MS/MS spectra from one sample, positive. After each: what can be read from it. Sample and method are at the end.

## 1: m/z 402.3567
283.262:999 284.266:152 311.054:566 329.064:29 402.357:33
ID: Tentative composition C23H48NO4+. RT 505 s.
Fragment ions: 402.357 C23H48NO4+ precursor; 283.262 C18H35O2+ (C5H13NO2 lost)

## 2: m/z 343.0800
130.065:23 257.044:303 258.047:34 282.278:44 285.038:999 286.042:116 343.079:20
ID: C18H15O7+; most likely C18H14O7 as [M+H]+. No structure assigned. RT 497 s.
Fragment ions: 343.079 C18H15O7+ precursor; 285.038 C15H9O6+ (C3H6O lost); 257.044 C14H9O5+ (C4H6O2 lost)

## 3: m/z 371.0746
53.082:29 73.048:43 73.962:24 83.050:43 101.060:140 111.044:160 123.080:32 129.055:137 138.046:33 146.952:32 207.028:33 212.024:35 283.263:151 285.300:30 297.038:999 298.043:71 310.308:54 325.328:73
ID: Tentative composition C19H15O8+. RT 513 s.
Fragment ions: 297.038 C16H9O6+ (C3H6O2 lost); 111.044 C6H7O2+; 83.050 C5H7O+

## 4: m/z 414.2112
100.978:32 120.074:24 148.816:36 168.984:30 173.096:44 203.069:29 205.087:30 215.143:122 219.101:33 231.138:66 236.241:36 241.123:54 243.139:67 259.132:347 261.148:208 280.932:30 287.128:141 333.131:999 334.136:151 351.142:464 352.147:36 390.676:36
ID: C20H32NO8+; most likely C20H28O8 as [M+NH4]+. No structure assigned. RT 505 s.
Fragment ions: 351.142 C18H23O7+ (C2H9NO lost); 333.131 C18H21O6+ (C2H11NO2 lost); 287.128 C17H19O4+ (C3H13NO4 lost); 261.148 C16H21O3+ (C4H11NO5 lost); 231.138 C15H19O2+ (C5H13NO6 lost); 215.143 C15H19O+ (C5H13NO7 lost); 173.096 C12H13O+

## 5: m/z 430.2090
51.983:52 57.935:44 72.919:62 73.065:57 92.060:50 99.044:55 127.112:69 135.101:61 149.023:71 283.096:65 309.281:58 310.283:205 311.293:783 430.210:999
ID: Composition C24H29N3NaO3+; not identified further. Another ion of the same compound would help confirm this. RT 515 s.

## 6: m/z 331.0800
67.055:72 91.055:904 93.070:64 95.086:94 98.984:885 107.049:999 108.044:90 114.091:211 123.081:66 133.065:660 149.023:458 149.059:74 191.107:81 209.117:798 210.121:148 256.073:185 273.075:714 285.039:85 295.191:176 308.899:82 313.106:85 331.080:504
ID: Tentative composition C17H15O7+. RT 502 s.
Fragment ions: 331.080 C17H15O7+ precursor; 285.039 C15H9O6+ (C2H6O lost); 273.075 C15H13O5+ (C2H2O2 lost); 256.073 C15H12O4+•; 149.059 C9H9O2+ (C8H6O5 lost); 149.023 C8H5O3+ (C9H10O4 lost); 133.065 C9H9O+ (C8H6O6 lost); 107.049 C7H7O+; 93.070 C7H9+; 91.055 C7H7+; 67.055 C5H7+

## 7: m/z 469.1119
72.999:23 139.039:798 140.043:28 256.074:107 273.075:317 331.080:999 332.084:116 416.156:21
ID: Formula: undetermined. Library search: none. RT 503 s.

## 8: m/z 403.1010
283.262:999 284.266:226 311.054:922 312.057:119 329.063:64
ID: C20H19O9+; most likely C20H18O9 as [M+H]+. No structure assigned. Much of the strong signal is not assigned to this ion. RT 504 s.

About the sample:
The study covers: Bacteria, Fungi
MS platform: Q Exactive Plus
Material: building material coupon swab
Setting: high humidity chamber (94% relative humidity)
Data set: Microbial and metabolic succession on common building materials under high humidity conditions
